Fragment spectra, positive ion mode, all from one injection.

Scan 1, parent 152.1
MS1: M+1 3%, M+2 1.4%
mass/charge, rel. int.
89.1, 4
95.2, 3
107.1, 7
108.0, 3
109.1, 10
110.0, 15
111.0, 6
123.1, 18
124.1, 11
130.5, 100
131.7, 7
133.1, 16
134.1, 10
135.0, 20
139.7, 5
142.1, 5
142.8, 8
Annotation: Ion formula probably C5H6N5O+. The call may need more than this one scan. tR 2.2 min. Energy setting: 35.

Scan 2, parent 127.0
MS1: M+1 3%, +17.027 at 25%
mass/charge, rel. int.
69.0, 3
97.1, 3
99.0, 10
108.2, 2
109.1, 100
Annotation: Ion formula probably C6H7O3+. The call may need more than this one scan. tR 2.2 min. Energy setting: 35.

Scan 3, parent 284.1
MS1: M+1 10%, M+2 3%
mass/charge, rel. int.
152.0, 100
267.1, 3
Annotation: Ion formula probably C10H14N5O5+. The call may need more than this one scan. Estimated probability 0.75. tR 2.2 min. Energy setting: 35.

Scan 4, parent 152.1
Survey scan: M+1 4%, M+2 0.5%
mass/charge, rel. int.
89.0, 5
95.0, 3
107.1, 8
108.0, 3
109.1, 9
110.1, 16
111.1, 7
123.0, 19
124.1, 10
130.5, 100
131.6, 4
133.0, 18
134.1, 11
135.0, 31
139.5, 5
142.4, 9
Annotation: Ion formula probably C5H6N5O+. The call may need more than this one scan. tR 2.2 min. Energy setting: 35.

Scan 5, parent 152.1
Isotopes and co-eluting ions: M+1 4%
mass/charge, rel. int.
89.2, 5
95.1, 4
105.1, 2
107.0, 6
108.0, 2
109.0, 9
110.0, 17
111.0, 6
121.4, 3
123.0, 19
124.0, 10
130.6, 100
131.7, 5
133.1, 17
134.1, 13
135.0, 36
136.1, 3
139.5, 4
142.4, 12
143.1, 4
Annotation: Ion formula probably C5H6N5O+. The call may need more than this one scan. tR 2.2 min. Energy setting: 35.

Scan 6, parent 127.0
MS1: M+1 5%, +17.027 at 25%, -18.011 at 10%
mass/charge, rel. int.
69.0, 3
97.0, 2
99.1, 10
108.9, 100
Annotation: Ion formula probably C6H7O3+. The call may need more than this one scan. tR 2.3 min. Energy setting: 35.

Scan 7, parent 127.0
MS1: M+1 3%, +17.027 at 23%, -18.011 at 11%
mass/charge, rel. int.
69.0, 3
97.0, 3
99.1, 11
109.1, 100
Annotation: Ion formula probably C6H7O3+. The call may need more than this one scan. tR 2.2 min. Energy setting: 35.

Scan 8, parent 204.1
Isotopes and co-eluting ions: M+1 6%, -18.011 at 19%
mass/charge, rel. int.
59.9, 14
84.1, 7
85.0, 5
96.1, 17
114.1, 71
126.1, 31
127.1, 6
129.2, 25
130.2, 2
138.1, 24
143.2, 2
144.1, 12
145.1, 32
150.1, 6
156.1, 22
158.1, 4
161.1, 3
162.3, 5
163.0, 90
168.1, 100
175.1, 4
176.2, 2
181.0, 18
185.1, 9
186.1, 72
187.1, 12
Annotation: Ion formula probably C8H14NO5+. The call may need more than this one scan. tR 2.3 min. Energy setting: 35.

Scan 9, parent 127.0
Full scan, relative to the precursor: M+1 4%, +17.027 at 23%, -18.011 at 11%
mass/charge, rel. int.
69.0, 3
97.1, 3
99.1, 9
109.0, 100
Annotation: Ion formula probably C6H7O3+. The call may need more than this one scan. tR 2.2 min. Energy setting: 35.

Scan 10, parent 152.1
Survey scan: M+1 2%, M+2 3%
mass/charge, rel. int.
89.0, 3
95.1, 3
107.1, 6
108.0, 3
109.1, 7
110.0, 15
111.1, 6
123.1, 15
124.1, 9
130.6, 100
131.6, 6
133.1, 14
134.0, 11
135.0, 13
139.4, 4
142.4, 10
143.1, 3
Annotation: Ion formula probably C5H6N5O+. The call may need more than this one scan. tR 2.2 min. Energy setting: 35.

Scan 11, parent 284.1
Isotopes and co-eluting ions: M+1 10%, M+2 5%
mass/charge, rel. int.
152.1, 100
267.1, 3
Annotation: Ion formula probably C10H14N5O5+. The call may need more than this one scan. tR 2.2 min. Energy setting: 35.

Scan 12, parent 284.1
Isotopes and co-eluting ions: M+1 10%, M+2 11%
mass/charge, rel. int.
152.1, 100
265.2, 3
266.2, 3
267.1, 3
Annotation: Ion formula probably C10H14N5O5+. The call may need more than this one scan. tR 2.2 min. Energy setting: 35.

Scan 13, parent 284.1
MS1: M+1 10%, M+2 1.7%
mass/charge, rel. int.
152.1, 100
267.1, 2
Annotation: Ion formula probably C10H14N5O5+. The call may need more than this one scan. tR 2.2 min. Energy setting: 35.

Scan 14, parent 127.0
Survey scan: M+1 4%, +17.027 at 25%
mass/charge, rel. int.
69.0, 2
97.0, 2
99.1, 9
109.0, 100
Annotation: Ion formula probably C6H7O3+. The call may need more than this one scan. tR 2.2 min. Energy setting: 35.

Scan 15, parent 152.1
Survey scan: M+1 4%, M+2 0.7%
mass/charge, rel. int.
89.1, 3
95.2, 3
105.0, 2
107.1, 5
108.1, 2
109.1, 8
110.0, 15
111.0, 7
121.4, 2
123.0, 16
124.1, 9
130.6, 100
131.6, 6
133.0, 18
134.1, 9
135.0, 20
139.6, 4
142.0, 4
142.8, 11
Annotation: Ion formula probably C5H6N5O+. The call may need more than this one scan. tR 2.2 min. Energy setting: 35.

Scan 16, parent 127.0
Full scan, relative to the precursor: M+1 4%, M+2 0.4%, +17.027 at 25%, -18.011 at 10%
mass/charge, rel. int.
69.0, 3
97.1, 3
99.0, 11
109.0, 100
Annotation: Ion formula probably C6H7O3+. The call may need more than this one scan. Estimated probability 0.78. tR 2.2 min. Energy setting: 35.
